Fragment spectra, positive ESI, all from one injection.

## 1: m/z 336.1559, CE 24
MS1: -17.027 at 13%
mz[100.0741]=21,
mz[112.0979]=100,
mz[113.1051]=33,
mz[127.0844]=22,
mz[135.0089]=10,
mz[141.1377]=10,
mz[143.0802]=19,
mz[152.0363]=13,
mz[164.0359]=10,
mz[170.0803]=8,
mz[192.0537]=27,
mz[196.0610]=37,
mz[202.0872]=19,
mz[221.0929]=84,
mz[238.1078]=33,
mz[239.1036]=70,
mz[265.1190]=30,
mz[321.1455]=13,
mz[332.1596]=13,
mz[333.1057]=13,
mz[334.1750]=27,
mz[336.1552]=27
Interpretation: Reads as metal adduct ion. (p = 0.52). tR 13.7 min.

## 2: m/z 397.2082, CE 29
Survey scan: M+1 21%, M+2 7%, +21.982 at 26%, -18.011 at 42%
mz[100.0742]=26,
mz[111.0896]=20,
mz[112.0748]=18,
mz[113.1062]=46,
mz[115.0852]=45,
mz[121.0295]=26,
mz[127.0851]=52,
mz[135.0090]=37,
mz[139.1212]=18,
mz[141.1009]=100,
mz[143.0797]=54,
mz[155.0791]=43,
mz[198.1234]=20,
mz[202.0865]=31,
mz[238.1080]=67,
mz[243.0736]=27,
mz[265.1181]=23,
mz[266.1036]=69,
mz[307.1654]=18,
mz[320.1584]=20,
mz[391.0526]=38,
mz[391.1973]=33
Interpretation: By mass alone: 143.0797 C6H11N2O2+, 139.1212 C8H15N2+, 115.0852 C5H11N2O+, 113.1062 C6H13N2+. No formula scored well. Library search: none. tR 13.8 min.

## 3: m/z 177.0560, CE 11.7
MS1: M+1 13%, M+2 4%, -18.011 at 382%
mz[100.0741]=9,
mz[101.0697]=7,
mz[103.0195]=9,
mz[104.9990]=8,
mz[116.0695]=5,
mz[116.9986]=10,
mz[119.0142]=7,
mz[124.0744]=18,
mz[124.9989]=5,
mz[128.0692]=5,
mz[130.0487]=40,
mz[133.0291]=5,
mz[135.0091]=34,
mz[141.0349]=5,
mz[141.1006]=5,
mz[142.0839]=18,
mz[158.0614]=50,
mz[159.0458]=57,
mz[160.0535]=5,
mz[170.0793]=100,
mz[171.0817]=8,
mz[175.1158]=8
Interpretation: Probably not a sample metabolite as such: aluminium adduct ion, AlC5H12NO4+. A better scan would help confirm this. (p = 0.71). tR 13.8 min.

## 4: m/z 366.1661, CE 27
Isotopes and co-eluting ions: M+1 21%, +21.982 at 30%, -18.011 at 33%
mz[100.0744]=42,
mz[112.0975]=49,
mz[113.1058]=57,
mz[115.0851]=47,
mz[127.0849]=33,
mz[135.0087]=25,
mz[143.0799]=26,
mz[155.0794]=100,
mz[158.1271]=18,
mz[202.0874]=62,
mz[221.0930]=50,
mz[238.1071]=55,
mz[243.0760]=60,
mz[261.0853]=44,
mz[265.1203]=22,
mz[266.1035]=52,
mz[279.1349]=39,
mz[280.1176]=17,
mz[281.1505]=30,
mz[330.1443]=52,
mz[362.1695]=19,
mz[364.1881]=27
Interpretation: Neutral losses: 2 H2O to 330.1443. By mass alone: 158.1271 C7H16N3O+, 143.0799 C6H11N2O2+, 115.0851 C5H11N2O+, 113.1058 C6H13N2+. No formula scored well. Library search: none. tR 13.8 min.

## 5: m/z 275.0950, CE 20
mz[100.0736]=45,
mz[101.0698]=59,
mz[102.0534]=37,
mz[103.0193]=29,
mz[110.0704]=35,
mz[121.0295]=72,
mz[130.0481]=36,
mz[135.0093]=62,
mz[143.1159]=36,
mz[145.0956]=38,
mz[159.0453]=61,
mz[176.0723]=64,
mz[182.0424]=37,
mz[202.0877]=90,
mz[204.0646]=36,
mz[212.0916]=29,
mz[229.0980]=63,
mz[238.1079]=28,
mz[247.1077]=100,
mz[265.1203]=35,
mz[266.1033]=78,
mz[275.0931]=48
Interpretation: By mass alone: 130.0481 C5H8NO3+. No formula scored well. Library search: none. tR 13.8 min.

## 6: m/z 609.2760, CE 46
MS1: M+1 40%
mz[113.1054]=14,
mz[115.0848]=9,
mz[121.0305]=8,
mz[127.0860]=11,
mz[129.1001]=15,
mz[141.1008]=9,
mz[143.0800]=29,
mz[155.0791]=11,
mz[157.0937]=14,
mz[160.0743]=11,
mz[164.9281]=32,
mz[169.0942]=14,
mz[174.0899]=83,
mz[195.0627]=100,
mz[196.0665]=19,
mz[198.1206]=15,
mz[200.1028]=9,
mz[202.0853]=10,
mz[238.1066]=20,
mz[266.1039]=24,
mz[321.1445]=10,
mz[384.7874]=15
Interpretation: Tentatively Reserpine, COC(=O)C1C2CC3c4[nH]c5cc(OC)ccc5c4CCN3CC2CC(OC(=O)c2cc(OC)c(OC)c(OC)c2)C1OC (C33H40N2O9, [M+H]+). (p = 0.62). tR 13.9 min.
Peak formulas, by exact mass: 113.1054 = C6H13N2+ | 115.0848 = C5H11N2O+ | 127.0860 = C6H11N2O+ | 141.1008 = C7H13N2O+ | 143.0800 = C6H11N2O2+ | 160.0743 = C10H10NO+ | 174.0899 = C11H12NO+ | 195.0627 = C10H11O4+ | 202.0853 = C12H12NO2+ | 238.1066 = C12H16NO4+ | 266.1039 = C16H14N2O2+• | 321.1445 = C21H21O3+
Structure candidates for C33H40N2O9 [M+H]+, most likely first: 0.62 Reserpine, COC(=O)C1C2CC3c4[nH]c5cc(OC)ccc5c4CCN3CC2CC(OC(=O)c2cc(OC)c(OC)c(OC)c2)C1OC | 0.12 Methoserpidine, COC(=O)C1C2CC3c4[nH]c5ccc(OC)cc5c4CCN3CC2CC(OC(=O)c2cc(OC)c(OC)c(OC)c2)C1OC | 0.26 none of these

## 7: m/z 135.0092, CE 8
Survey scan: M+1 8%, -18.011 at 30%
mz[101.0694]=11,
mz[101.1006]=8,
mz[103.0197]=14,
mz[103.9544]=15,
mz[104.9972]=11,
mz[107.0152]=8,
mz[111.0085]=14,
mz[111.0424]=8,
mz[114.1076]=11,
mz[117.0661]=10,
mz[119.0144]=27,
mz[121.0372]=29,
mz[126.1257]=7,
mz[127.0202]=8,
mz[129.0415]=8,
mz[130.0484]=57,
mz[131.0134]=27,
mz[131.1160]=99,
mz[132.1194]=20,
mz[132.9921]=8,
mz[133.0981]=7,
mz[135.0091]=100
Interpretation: No formula scored well. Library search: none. tR 13.9 min.

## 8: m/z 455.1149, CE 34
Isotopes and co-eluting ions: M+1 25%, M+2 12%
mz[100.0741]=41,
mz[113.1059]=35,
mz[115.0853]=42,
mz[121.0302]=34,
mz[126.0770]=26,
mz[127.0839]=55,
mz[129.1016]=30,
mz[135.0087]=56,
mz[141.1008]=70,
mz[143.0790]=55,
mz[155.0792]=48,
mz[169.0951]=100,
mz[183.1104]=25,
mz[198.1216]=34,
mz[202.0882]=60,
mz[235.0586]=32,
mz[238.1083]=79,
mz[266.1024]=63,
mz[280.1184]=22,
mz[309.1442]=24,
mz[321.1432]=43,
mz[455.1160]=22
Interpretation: By mass alone: 129.1016 C6H13N2O+, 115.0853 C5H11N2O+, 113.1059 C6H13N2+. No formula scored well. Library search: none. tR 13.9 min.

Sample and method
Organism or sample type: Homo sapiens
MS platform: Agilent 6550 QTOF
Sample metadata: method: HILIC positive mode; clinical group: unexplained infertility; material: follicular fluid; sample source: Follicular fluid; fertility status: UI
Dataset: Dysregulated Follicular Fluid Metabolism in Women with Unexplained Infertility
